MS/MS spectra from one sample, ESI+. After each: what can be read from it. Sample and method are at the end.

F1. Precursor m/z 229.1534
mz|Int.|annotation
70.0657|11|C4H8N+
96.0805|6|C6H10N+
98.0602|2|
110.0699|7|
114.0533|8|C5H8NO2+
114.0905|3|
116.0700|3|
124.0749|5|C7H10NO+
142.0849|100|C7H12NO2+ (loss of C4H9NO)
143.0891|6|
229.1536|69|precursor
Interpretation: [M]+ of C11H21N2O3; best candidate, uncertain: Tmap, CC(C(=O)N1CCCC1C(=O)[O-])[N+](C)(C)C. Estimated probability 0.68. tR 0.4 min.
Ranked candidates: 0.68 Tmap, CC(C(=O)N1CCCC1C(=O)[O-])[N+](C)(C)C as [M]+ | 0.03 C[N+](C)(C)CCC(=O)N1CCCC1C(=O)O as [M]+ (in silico) | 0.29 none of these

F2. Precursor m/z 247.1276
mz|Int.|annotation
70.0289|9|C3H4NO+
80.0134|9|C4H2NO+
85.0400|7|C3H5N2O+
86.0968|100|C5H12N+
88.0392|52|C3H6NO2+
98.0226|16|C4H4NO2+
100.0385|5|C4H6NO2+
110.0235|51|C5H4NO2+
113.1059|74|C6H13N2+
124.0396|15|C6H6NO2+
124.0741|5|C7H10NO+
132.1007|42|C6H14NO2+
138.0891|9|C8H12NO+
141.1017|100|C7H13N2O+
156.1005|22|C8H14NO2+ (loss of C2H5NO3)
166.0874|25|
184.1114|19|
201.1231|17|C9H17N2O3+ (loss of CH2O2)
230.1199|14|
Interpretation: [M+H]+ of C10H18N2O5; a weak lead is aspartylleucine, CC(C)CC(NC(=O)C(N)CC(=O)O)C(=O)O or something close to it. Class: Carboxylic acids and derivatives. Estimated probability 0.63. tR 0.8 min.
Ranked candidates for C10H18N2O5 [M+H]+: 0.63 aspartylleucine, CC(C)CC(NC(=O)C(N)CC(=O)O)C(=O)O | 0.08 Asp-Ile, CCC(C)C(NC(=O)C(N)CC(=O)O)C(=O)O | 0.29 none of these

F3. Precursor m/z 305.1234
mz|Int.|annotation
80.0496|19|C5H6N+
93.0432|5|C5H5N2+
110.0701|44|C5H8N3+
121.0631|9|C8H9O+
122.0592|100|C7H8NO+
123.0625|5|
130.0564|4|
132.0783|5|C9H10N+
145.0768|3|
150.0533|9|C8H8NO2+
156.0748|17|C6H10N3O2+
160.0857|6|C9H10N3+
165.0997|3|
172.0838|12|
213.1106|6|
214.0944|10|C12H12N3O+ (loss of C2H5NO3)
215.1260|3|
231.1218|24|C12H15N4O+ (loss of C2H2O3)
232.1234|6|
259.1112|5|
277.1300|5|C13H17N4O3+ (loss of CO)
Interpretation: Likely formula C14H16N4O4 ([M+H]+, ion C14H17N4O4+). Class: Carboxylic acids and derivatives. Estimated probability 0.83. tR 0.8 min.
Ranked candidates for C14H16N4O4 [M+H]+: 0.14 O=Cc1cccn1CCC(=O)NC(Cc1cnc[nH]1)C(=O)O (in silico) | 0.03 CC(=O)c1cccn1CC(=O)NC(Cc1cnc[nH]1)C(=O)O (in silico) | 0.83 none of these

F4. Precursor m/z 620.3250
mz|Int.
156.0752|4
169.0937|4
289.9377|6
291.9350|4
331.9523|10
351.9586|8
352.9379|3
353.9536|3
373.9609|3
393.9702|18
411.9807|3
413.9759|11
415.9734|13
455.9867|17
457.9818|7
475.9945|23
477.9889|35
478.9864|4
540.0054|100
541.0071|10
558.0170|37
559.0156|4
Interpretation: Tentative composition C25H46N7O11+. Another ion of the same compound would help confirm this. Some main peaks are unassigned, so the spectrum may be mixed. tR 3.5 min.

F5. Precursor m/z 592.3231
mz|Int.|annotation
86.0984|6|
104.1067|21|C5H14NO+
184.0710|28|
409.2009|4|
409.2548|28|
410.2602|10|
533.2486|100|C23H43NaO10P+ (loss of C3H9N)
534.2499|26|
576.3316|6|
592.3229|26|precursor
Interpretation: A weak lead: LPC 18:1;O3, C26H52NO10P, [M+Na]+. Another ion of the same compound would help confirm this. Estimated probability 0.86. tR 4.5 min.

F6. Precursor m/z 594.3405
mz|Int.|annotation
104.1068|21|C5H14NO+
184.0725|100|
533.2549|5|
558.3181|5|C28H49NO8P+ (loss of 2 H2O)
574.3123|6|
576.3286|10|C28H51NO9P+ (loss of H2O)
577.3237|5|
592.3312|5|
594.3426|5|precursor
Interpretation: Likely formula C28H52NO10P ([M+H]+, ion C28H53NO10P+). This scan alone may not settle the call. Estimated probability 0.73. tR 4.8 min.

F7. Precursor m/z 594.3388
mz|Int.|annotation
104.1071|14|C5H14NO+
124.9963|5|
184.0717|100|
185.0788|4|C9H13O4+
258.1099|6|
574.3168|15|
576.3289|10|C28H51NO9P+ (loss of H2O)
577.3326|7|
592.3278|8|
594.3436|7|
Interpretation: Likely formula C28H52NO10P ([M+H]+, ion C28H53NO10P+). This scan alone may not settle the call. Estimated probability 0.73. tR 4.8 min.

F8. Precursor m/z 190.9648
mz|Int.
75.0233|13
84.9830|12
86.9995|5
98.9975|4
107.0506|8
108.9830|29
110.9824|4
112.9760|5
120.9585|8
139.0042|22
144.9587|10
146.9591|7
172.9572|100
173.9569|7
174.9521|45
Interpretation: Likely formula C7H4Cl2O2 ([M+H]+, ion C7H5Cl2O2+). tR 4.9 min.

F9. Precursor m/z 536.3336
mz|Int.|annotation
104.1055|12|C5H14NO+
121.0620|6|
184.0714|100|
185.0742|12|
518.3209|10|C26H49NO7P+ (loss of H2O)
536.3346|10|precursor
Interpretation: A weak lead: LPC 18:2;O, C26H50NO8P, [M+H]+. Estimated probability 0.91. tR 5.6 min.

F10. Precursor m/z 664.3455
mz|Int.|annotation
105.0683|6|C8H9+
119.0846|4|C9H11+
121.0988|2|
133.0993|5|C10H13+
147.1178|2|
157.0999|3|
170.0804|2|
184.0708|2|
188.0913|10|C8H14NO4+
197.1178|2|
203.1790|10|C15H23+
220.0355|19|
268.0561|6|
269.2271|2|
286.0682|4|
286.9900|2|
326.0530|2|
361.2725|100|C23H37O3+
362.2766|26|
363.2804|5|
580.3011|4|C30H47NO8P+ (loss of CH8O4)
622.0265|8|
Interpretation: Likely formula C31H54NO12P ([M+H]+, ion C31H55NO12P+). Estimated probability 0.88. tR 6.6 min.
Ranked candidates for C31H54NO12P [M+H]+: 0.15 CCCCCC=CCC=CCC=CCC=CCCCC(=O)OC(CO)COP(=O)(O)OCCNCC1(O)OCC(O)C(O)C1O (in silico) | 0.06 CCCCCC=CCC=CCC=CCC=CCCCC(=O)OCC(O)COP(=O)(O)OCCNCC1(O)OCC(O)C(O)C1O (in silico) | 0.79 none of these

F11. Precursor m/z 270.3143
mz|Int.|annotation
130.1592|3|C8H20N+
136.9301|2|
156.1724|2|C10H22N+
158.1894|29|C10H24N+
159.1920|5|
186.2194|4|C12H28N+ (loss of C6H12)
270.3151|100|precursor
Interpretation: Likely Dimethyldioctylammonium, CCCCCCCC[N+](C)(C)CCCCCCCC (C18H40N, [M]+). Class: Organonitrogen compounds. Estimated probability 0.81. tR 6.7 min.
Ranked candidates for C18H40N [M]+: 0.81 Dimethyldioctylammonium, CCCCCCCC[N+](C)(C)CCCCCCCC | 0.19 none of these

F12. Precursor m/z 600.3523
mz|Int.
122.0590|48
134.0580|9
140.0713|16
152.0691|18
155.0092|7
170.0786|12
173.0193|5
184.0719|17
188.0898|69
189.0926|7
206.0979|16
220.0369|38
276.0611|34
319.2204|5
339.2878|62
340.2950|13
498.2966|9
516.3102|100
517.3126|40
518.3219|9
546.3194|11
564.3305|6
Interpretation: Precursor loses 3 H2O to 546.3194. Fragments with one fitting formula: 140.0713 C7H10NO2+. No formula scored well. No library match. tR 7.0 min.

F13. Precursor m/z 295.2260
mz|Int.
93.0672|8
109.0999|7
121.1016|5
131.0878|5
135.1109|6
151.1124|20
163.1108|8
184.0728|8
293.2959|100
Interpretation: Composition C18H31O3+; not identified further. This scan alone may not settle the call. Some main peaks are unassigned, so the spectrum may be mixed. tR 7.3 min.

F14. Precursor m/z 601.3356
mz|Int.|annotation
98.9837|2|
155.0088|15|C3H8O5P+
173.0183|4|
184.0719|3|
261.0353|3|
267.2675|4|
335.0738|3|
341.3048|100|C21H41O3+
342.3080|20|
343.3102|3|
Interpretation: Probably LPI 18:0, C27H53O12P, as [M+H]+. Estimated probability 0.78. tR 7.4 min.

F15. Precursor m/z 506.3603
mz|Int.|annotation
86.0962|20|C5H12N+
104.1065|66|C5H14NO+
114.0897|14|C6H12NO+
124.9990|25|C2H6O4P+
137.0463|5|
166.0591|6|
181.0258|13|
184.0721|100|
185.0759|8|
240.0966|6|C8H19NO5P+
447.2220|5|
506.3579|59|precursor
Interpretation: A weak lead: LPC O-18:2, C26H52NO6P, [M+H]+. Estimated probability 0.51. tR 7.4 min.

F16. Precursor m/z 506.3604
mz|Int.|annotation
86.0969|17|C5H12N+
104.1061|69|C5H14NO+
105.1104|3|
124.9985|37|C2H6O4P+
166.0611|10|C5H13NO3P+
181.0253|25|
184.0720|100|
185.0758|9|
186.0763|2|
240.0977|22|C8H19NO5P+
241.1029|2|
506.3608|86|precursor
Interpretation: A weak lead: LPC O-18:2, C26H52NO6P, [M+H]+. Estimated probability 0.51. tR 7.5 min.

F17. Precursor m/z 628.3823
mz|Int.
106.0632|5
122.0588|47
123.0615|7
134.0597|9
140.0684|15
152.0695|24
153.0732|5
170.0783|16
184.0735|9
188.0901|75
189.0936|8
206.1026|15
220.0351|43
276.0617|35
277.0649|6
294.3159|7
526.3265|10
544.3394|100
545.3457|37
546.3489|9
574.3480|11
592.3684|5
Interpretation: Precursor loses 3 H2O to 574.3480. Formula candidates: C36H54NO8+ 0.73. If right, neutral C36H53NO8, [M+H]+. Assuming C36H54NO8+: main product ions: 574.3480 C36H48NO5+, 544.3394 C35H46NO4+, 526.3265 C35H44NO3+, 294.3159 C20H40N+, 276.0617 C17H10NO3+, 206.1026 C8H16NO5+, 188.0901 C8H14NO4+, 170.0783 C8H12NO3+, 152.0695 C8H10NO2+, 140.0684 C7H10NO2+, 134.0597 C8H8NO+, 122.0588 C7H8NO+, 106.0632 C7H8N+. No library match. tR 7.6 min.

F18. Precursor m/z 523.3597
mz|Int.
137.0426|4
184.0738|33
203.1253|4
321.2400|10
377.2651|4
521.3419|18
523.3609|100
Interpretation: Formula candidates: C30H51O7+ 0.30. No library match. tR 8.1 min.

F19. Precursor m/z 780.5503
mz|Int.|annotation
86.0982|2|
125.0022|2|
146.9807|27|C2H5NaO4P+
184.0718|100|
185.0762|10|
186.0804|2|
389.3062|11|
575.5013|7|
576.5158|5|
597.4843|15|
598.4840|8|
599.5056|2|
601.4848|2|
621.4879|2|
721.4794|16|C39H71NaO8P+ (loss of C3H9N)
722.4838|11|
723.4745|4|
777.5117|8|
777.5772|4|
778.5118|2|
780.5517|29|precursor
Interpretation: Tentative composition C42H80NNaO8P+. Class: Glycerophospholipids. Estimated probability 0.62. tR 9.1 min.

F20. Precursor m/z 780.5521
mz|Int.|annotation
86.0967|2|
124.9985|4|
146.9804|21|C2H5NaO4P+
184.0722|100|
185.0741|9|
389.3026|9|
390.3092|2|
465.2333|2|
519.4407|3|
575.5073|8|
576.5006|4|
597.4868|20|
598.4886|13|
599.4662|2|
637.5556|2|
721.4771|21|C39H71NaO8P+ (loss of C3H9N)
722.4788|7|
723.4656|2|
777.4648|2|
777.5178|8|
778.5080|4|
780.5499|24|precursor
Interpretation: Tentative composition C42H80NNaO8P+. Class: Glycerophospholipids. Estimated probability 0.62. tR 9.2 min.

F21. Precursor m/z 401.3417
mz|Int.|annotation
81.0701|7|C6H9+
95.0844|14|C7H11+
107.0849|7|C8H11+
109.0978|7|
131.0849|5|C10H11+
135.1152|8|C10H15+
147.1139|6|
157.0985|8|C12H13+
159.1140|5|
161.0959|6|C11H13O+
171.1152|6|C13H15+
173.1311|7|C13H17+
175.1104|18|C12H15O+
184.0725|6|
189.1291|5|
205.1918|5|C15H25+
211.1465|7|C16H19+
341.2837|5|C24H37O+ (loss of C3H8O)
365.3178|12|C27H41+ (loss of 2 H2O)
383.3303|29|C27H43O+ (loss of H2O)
384.3357|9|
401.3416|100|precursor
Interpretation: [M+H]+ of C27H44O2; probably 7-Oxocholesterol, CC(C)CCCC(C)C1CCC2C3C(=O)C=C4CC(O)CCC4(C)C3CCC12C or a near isomer. Class: Steroids and steroid derivatives. Estimated probability 0.83. tR 9.4 min.
Ranked candidates for C27H44O2 [M+H]+: 0.44 7-Oxocholesterol, CC(C)CCCC(C)C1CCC2C3C(=O)C=C4CC(O)CCC4(C)C3CCC12C | 0.12 CC(C)CCCC(C)C1CCC2C3CCC45OC4C(=O)CCC5(C)C3CCC12C | 0.05 CC(C)CCCC(C)C1CCC2C3CC=C4CC(O)CC(=O)C4(C)C3CCC12C | 0.05 CC(C)CCCC(C)C1CCC2C3C(=O)C=C4CCCC(O)C4(C)C3CCC12C | 0.04 alfacalcidol, C=C1C(=CC=C2CCCC3(C)C2CCC3C(C)CCCC(C)C)CC(O)CC1O | 0.30 none of these

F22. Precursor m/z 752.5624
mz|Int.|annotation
107.0856|2|
109.0994|3|
114.0648|2|
184.0717|100|
185.0753|5|
203.1796|5|C15H23+
277.2162|3|
307.3013|4|
361.2740|24|
362.2787|9|
363.2861|3|
389.3050|13|
390.3062|4|
392.2937|4|
393.2929|3|
611.5416|2|
615.5015|11|
616.5045|2|
749.5044|4|
749.5828|7|
750.5115|4|
750.5952|4|
Interpretation: A weak lead: PE O-38:5, C43H78NO7P, [M+H]+. Estimated probability 0.64. tR 9.7 min.

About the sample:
Source given for the study: food metagenome
MS platform: maXis
Study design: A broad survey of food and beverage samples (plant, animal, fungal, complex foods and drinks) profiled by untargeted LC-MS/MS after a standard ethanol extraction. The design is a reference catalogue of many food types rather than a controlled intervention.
Extract: ethanol-water (19:1)
Method: C18 reverse phase UHPLC, ESI positive, Bruker maXis impact HD
Material: Beef_steaks_and_meat_cooked
Setting: solid material, frozen
Dataset: GFOP - Food - Beverage - Data set 1
Repository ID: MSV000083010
